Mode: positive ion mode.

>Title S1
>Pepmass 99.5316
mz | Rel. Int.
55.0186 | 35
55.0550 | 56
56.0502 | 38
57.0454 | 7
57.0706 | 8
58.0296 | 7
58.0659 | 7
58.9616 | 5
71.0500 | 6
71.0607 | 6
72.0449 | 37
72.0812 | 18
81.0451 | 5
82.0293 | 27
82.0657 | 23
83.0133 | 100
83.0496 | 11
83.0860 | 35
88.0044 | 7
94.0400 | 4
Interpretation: No confident formula. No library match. tR 4.5 min.

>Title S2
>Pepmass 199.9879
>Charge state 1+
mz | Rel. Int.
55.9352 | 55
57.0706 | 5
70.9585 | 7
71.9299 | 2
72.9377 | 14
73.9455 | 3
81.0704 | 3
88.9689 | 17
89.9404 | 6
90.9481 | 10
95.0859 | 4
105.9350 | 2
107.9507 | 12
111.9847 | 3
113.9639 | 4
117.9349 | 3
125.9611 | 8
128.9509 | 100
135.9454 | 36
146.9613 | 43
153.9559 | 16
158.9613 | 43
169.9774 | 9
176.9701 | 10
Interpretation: Likely inorganic or metal-containing ion. (p = 0.80). tR 4.5 min.

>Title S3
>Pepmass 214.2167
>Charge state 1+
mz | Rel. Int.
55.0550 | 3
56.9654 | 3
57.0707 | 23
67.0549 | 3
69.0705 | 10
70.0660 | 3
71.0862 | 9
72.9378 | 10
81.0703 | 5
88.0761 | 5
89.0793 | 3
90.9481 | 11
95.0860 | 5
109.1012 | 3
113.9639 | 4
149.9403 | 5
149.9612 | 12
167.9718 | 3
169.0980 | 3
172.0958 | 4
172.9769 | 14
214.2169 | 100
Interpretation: Likely formula C13H27NO ([M+H]+, ion C13H28NO+). tR 4.6 min.

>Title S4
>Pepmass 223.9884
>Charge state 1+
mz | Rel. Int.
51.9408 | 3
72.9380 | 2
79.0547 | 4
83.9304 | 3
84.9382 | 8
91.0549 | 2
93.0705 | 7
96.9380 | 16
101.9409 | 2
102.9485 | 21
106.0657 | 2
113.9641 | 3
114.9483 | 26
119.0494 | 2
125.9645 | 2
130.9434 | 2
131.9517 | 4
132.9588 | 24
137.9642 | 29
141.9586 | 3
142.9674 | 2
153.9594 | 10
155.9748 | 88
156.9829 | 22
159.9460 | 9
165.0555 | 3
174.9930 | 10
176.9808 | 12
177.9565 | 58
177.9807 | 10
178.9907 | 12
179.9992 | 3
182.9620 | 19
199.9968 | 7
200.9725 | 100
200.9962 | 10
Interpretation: Likely inorganic or metal-containing ion. (p = 0.80). tR 4.6 min.

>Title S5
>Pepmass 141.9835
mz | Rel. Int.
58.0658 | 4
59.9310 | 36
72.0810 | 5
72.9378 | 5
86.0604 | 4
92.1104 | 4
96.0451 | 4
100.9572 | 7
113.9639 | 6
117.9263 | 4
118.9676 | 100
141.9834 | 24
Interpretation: Likely inorganic or metal-containing ion. This scan alone may not settle the call. (p = 0.73). tR 4.6 min.

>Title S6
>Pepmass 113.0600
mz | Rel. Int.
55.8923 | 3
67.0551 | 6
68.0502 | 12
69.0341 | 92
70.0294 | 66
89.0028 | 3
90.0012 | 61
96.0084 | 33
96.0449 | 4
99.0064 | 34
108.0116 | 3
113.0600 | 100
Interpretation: Composition C6H9O2+; not identified further. tR 4.7 min.

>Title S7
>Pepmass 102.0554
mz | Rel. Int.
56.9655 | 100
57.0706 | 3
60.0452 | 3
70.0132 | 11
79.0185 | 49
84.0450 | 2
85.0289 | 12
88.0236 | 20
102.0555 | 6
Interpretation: Best ion formula, uncertain: C4H8NO2+. Much of the strong signal is not assigned to this ion. tR 4.7 min.

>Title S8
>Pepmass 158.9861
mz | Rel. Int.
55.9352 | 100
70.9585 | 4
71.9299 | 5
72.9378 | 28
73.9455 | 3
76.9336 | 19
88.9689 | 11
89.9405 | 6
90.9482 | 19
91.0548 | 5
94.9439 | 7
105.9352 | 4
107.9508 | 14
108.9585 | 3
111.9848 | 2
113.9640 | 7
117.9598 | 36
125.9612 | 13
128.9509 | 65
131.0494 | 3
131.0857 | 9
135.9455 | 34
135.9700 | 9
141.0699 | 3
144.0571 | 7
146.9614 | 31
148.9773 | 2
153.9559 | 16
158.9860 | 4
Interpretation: Likely inorganic or metal-containing ion. (p = 0.80). tR 4.7 min.

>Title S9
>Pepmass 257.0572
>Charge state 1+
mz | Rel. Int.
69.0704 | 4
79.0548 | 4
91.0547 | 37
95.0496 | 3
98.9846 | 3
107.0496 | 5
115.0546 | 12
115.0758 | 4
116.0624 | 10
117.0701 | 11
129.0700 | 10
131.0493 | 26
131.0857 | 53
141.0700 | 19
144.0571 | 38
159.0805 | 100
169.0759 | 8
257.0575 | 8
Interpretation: Best ion formula, uncertain: C11H14O5P+. (p = 0.61). tR 4.7 min.
Assigned peaks: 257.0575 precursor | 159.0805 C11H11O+ (H3PO4 lost) | 144.0571 C10H8O+• | 141.0700 C11H9+ | 131.0857 C10H11+ | 131.0493 C9H7O+ | 129.0700 C10H9+ | 117.0701 C9H9+ | 116.0624 C9H8+• | 115.0758 C6H11O2+ | 115.0546 C9H7+ | 107.0496 C7H7O+ | 91.0547 C7H7+

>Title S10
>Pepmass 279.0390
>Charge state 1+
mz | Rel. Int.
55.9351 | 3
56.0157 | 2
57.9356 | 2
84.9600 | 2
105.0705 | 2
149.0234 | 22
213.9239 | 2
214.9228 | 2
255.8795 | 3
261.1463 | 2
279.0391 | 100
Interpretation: Likely inorganic or metal-containing ion. This scan alone may not settle the call. (p = 0.78). tR 4.7 min.

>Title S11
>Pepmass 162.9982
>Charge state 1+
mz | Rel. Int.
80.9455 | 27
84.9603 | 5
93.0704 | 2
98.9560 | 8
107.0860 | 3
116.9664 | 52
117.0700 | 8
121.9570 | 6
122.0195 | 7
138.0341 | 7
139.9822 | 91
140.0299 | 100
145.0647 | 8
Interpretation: Likely inorganic or metal-containing ion. This scan alone may not settle the call. (p = 0.78). tR 4.7 min.

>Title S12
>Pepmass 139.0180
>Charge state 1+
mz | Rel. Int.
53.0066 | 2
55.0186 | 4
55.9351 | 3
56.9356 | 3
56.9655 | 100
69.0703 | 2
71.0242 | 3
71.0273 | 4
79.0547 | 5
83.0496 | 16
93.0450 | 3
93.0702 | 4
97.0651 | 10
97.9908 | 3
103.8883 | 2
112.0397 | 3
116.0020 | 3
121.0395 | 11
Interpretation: Reads as calcium adduct ion (CaC4H7N2O+). This scan alone may not settle the call. (p = 0.90). tR 4.7 min.

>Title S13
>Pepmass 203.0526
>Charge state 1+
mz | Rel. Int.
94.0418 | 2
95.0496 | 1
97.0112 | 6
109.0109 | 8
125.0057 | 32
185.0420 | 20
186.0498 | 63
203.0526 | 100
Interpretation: Tentatively Diphenylsulfoxide, [O-][S+](c1ccccc1)c1ccccc1 (C12H10OS, [M+H]+). Class: Benzene and substituted derivatives. (p = 0.66). tR 4.7 min.
Assigned peaks: 203.0526 precursor | 186.0498 C12H10S+• | 185.0420 C12H9S+ (H2O lost) | 125.0057 C6H5OS+ (C6H6 lost) | 109.0109 C6H5S+ (C6H6O lost) | 97.0112 C5H5S+
Possible structures for C12H10OS [M+H]+ (probability): 66% Diphenylsulfoxide, [O-][S+](c1ccccc1)c1ccccc1 | 34% not listed

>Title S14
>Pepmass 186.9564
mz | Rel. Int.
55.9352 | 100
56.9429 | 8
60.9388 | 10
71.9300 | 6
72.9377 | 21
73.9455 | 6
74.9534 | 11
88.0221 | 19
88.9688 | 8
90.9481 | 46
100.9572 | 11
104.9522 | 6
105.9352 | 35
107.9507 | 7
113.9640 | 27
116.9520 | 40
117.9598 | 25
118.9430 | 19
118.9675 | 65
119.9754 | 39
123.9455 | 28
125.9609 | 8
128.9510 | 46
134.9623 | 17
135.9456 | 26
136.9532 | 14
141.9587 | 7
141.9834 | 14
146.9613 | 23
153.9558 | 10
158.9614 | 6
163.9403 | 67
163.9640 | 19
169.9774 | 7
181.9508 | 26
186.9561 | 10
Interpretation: Likely inorganic or metal-containing ion. (p = 0.80). tR 4.7 min.

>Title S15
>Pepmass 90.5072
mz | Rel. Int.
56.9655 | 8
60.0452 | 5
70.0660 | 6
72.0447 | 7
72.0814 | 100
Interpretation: No confident formula. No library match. tR 4.8 min.

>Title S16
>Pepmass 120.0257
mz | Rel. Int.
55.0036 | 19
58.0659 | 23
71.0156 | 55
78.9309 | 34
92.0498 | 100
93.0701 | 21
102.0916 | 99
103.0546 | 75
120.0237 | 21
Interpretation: No confident formula. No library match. tR 4.8 min.

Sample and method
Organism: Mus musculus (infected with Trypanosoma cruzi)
Acquired on: Q Exactive
Health: acute Chagas disease
Latitude and longitude as deposited: 35.19 N, 97.44 W
Method: polar C18, positive mode, Q Exactive
Extract: methanol (100%)
Material: blood plasma
Treatment: benznidazole
Study: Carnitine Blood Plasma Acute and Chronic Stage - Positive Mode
